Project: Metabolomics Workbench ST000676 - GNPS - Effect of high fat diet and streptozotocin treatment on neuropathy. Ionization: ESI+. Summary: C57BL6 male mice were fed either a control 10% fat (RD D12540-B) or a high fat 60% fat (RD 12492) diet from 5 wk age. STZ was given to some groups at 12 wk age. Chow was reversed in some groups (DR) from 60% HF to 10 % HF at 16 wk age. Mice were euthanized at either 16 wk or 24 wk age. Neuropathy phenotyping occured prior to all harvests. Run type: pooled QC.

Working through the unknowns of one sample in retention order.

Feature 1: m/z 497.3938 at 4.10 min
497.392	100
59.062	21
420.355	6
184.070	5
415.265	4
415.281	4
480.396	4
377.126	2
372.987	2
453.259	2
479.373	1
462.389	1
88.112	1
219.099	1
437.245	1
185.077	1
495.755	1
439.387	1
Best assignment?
Composition C28H53N2O5+; not identified further. This ion alone may not settle the call.

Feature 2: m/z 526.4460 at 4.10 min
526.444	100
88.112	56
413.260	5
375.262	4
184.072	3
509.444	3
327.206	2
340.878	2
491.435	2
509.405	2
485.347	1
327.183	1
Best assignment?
Small ions: 88.112 C5H14N+. Formula candidates: C31H60NO5+, score 0.38. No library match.

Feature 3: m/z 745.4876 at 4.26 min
745.490	100	precursor
219.174	98	C15H23O+
728.461	20	C44H62N3O6+
163.111	5	C11H15O+
672.399	4
What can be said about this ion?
Tentatively CC(C)(C)c1cc(Cn2c(=O)n(Cc3cc(C(C)(C)C)c(O)c(C(C)(C)C)c3)c(=O)n(Cc3cc(C(C)(C)C)c(O)c(C(C)(C)C)c3)c2=O)ccc1O (C44H61N3O6, [M+NH4]+). Class: Benzene and substituted derivatives. (p = 0.67).
Possible structures for C44H61N3O6 [M+NH4]+ (probability): CC(C)(C)c1cc(Cn2c(=O)n(Cc3cc(C(C)(C)C)c(O)c(C(C)(C)C)c3)c(=O)n(Cc3cc(C(C)(C)C)c(O)c(C(C)(C)C)c3)c2=O)ccc1O (67%) | none of these (33%)
